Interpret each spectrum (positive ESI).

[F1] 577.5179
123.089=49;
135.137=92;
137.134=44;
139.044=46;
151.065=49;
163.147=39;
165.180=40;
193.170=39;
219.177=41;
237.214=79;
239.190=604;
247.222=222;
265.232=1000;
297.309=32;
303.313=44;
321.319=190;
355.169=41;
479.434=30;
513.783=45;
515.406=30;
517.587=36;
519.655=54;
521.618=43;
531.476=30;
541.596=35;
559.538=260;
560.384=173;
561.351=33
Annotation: The ion is C37H69O4+. A better scan would help confirm this. tR 50.4 min.

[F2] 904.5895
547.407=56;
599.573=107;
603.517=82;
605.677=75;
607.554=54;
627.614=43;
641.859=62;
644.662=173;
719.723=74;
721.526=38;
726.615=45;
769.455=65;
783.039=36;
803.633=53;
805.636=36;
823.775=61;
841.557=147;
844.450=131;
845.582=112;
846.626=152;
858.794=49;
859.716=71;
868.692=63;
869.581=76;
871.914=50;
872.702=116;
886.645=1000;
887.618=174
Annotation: Best ion formula, uncertain: C47H87NO13P+. Much of the strong signal is not assigned to this ion. tR 49.7 min.

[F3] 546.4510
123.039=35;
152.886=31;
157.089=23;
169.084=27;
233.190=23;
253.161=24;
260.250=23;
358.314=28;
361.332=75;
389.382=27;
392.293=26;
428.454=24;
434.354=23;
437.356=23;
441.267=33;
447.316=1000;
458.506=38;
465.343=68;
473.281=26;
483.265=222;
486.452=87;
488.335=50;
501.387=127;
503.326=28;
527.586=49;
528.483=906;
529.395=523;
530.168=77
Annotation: Best ion formula, uncertain: C34H60NO4+. A better scan would help confirm this. Much of the strong signal is not assigned to this ion. tR 48.5 min.

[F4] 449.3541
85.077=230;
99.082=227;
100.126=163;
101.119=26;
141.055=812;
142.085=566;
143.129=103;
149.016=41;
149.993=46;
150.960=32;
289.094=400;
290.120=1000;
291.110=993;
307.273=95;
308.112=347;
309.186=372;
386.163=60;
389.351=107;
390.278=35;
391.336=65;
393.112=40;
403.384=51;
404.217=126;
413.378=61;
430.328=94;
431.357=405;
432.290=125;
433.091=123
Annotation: By mass alone: 143.129 C6H15N4+, 141.055 C7H9O3+. tR 50.2 min.

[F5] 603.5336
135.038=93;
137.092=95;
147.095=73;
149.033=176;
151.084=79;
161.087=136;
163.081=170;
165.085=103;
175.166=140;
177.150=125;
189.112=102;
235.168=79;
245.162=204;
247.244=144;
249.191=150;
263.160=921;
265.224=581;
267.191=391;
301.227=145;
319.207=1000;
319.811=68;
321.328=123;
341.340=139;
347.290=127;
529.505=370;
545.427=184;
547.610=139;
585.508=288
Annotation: Best ion formula, uncertain: C39H71O4+. tR 48.8 min.

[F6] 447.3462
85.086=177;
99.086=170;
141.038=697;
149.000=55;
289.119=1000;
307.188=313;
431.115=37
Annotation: Best ion formula, uncertain: C28H47O4+. Much of the strong signal is not assigned to this ion. tR 50.5 min.

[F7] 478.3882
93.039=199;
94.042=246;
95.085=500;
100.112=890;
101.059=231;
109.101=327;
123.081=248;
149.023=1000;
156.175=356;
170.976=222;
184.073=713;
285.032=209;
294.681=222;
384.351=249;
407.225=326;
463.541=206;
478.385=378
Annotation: By mass alone: 156.175 C10H22N+, 123.081 C8H11O+, 109.101 C8H13+, 100.112 C6H14N+, 95.085 C7H11+. tR 48.5 min.

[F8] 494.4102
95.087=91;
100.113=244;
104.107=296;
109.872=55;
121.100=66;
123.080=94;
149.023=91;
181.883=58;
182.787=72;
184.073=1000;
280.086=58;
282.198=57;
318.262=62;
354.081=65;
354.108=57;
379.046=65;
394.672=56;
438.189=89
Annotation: By mass alone: 123.080 C8H11O+, 104.107 C5H14NO+, 100.113 C6H14N+. tR 48.6 min.

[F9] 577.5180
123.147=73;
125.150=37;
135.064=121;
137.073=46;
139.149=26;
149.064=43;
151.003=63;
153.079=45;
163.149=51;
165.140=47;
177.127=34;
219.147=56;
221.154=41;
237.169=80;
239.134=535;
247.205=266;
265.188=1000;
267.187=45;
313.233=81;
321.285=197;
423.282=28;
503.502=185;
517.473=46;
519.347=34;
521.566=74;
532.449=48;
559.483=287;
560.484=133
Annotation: The ion is C37H69O4+. A better scan would help confirm this. tR 48.7 min.

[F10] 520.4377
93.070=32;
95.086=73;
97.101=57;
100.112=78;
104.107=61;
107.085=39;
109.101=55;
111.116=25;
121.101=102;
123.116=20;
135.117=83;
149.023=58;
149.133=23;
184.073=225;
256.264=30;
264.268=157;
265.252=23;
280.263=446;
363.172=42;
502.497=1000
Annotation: By mass alone: 135.117 C10H15+, 121.101 C9H13+, 109.101 C8H13+, 104.107 C5H14NO+, 100.112 C6H14N+, 97.101 C7H13+, 95.086 C7H11+. tR 49.8 min.

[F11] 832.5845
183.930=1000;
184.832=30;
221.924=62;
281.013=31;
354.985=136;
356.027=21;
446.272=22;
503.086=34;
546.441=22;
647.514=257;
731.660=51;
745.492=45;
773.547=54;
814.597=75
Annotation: Best ion formula, uncertain: C48H83NO8P+. Much of the strong signal is not assigned to this ion. tR 50.2 min.

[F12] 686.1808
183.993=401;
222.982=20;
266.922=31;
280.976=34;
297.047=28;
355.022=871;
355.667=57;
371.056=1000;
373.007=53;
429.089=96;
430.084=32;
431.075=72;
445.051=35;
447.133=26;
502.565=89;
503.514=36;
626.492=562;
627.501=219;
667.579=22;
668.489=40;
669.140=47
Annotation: Reads as siloxane background ion. A better scan would help confirm this. tR 49.3 min.

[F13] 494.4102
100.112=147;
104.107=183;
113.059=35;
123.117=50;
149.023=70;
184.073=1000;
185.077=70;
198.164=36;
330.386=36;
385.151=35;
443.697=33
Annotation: By mass alone: 104.107 C5H14NO+, 100.112 C6H14N+. tR 49.8 min.

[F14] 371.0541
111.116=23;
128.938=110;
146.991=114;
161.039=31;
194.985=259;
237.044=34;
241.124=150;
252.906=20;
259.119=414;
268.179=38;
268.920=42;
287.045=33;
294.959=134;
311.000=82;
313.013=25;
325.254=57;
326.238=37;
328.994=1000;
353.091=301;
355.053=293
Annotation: Reads as metal adduct ion. A better scan would help confirm this. tR 50.3 min.

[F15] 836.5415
91.054=158 "C7H7+";
93.070=94 "C7H9+";
95.086=167 "C7H11+";
97.101=69 "C7H13+";
105.070=88 "C8H9+";
107.085=70 "C8H11+";
109.101=135 "C8H13+";
117.070=90 "C9H9+";
119.086=111 "C9H11+";
121.101=57 "C9H13+";
123.117=64 "C9H15+";
129.070=45 "C10H9+";
131.086=124 "C10H11+";
133.101=80 "C10H13+";
143.085=48 "C11H11+";
145.101=69 "C11H13+";
147.117=44 "C11H15+";
157.101=47 "C12H13+";
159.116=61 "C12H15+";
171.116=44 "C13H15+";
173.132=40;
184.073=276 "C5H15NO4P+";
207.998=211;
267.268=60 "C18H35O+";
341.305=249 "C21H41O3+";
354.300=43 "C21H40NO3+";
385.273=65 "C25H37O3+";
651.534=1000
Annotation: The ion is C46H79NO10P+. Likely class: Glycerophospholipids. tR 48.6 min.

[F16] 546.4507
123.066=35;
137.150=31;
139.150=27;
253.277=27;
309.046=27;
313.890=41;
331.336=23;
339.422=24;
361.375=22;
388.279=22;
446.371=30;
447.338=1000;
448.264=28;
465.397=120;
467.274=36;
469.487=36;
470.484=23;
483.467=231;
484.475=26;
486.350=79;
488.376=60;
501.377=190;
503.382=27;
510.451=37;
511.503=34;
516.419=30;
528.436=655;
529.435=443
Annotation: Best ion formula, uncertain: C34H60NO4+. tR 49.8 min.

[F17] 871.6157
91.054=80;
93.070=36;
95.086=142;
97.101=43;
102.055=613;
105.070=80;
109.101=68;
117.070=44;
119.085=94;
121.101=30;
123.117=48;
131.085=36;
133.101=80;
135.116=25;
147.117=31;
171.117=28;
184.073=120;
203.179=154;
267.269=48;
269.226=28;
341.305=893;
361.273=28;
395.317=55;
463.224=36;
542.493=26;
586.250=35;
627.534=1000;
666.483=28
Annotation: By mass alone: 133.101 C10H13+, 119.085 C9H11+, 109.101 C8H13+, 105.070 C8H9+, 102.055 C4H8NO2+, 95.086 C7H11+, 91.054 C7H7+. tR 49.2 min.

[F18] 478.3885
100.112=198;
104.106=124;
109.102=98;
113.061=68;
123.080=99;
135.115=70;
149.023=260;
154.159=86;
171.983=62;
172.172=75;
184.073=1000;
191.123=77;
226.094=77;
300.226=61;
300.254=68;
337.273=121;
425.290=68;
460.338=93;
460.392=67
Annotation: By mass alone: 154.159 C10H20N+, 109.102 C8H13+, 104.106 C5H14NO+, 100.112 C6H14N+. tR 49.7 min.

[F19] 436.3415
95.085=98 "C7H11+";
98.984=681;
100.112=1000;
109.102=92 "C8H13+";
113.059=52;
113.076=39;
123.081=54 "C8H11O+";
146.158=47;
149.023=302 "C8H5O3+";
151.149=56 "C11H19+";
191.092=56;
324.232=111;
362.124=46;
398.373=48;
418.320=57
Annotation: Best ion formula, uncertain: C26H46NO4+. This ion alone may not settle the call. tR 50.1 min.

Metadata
Organism: Mus musculus
MS platform: LTQ Orbitrap Velos Pro
Study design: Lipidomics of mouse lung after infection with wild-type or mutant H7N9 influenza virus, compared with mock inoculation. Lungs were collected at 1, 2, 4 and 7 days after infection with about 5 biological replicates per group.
Run details: material: lung; time: 1 days; treatment: mock inoculation (PBS); method: lipidomics LC-MS/MS positive mode, LTQ Orbitrap Velos Pro
Dataset: Mouse lung lipidomics response to a wild type infectious clone of H7N9 Influenza virus and mutants
MassIVE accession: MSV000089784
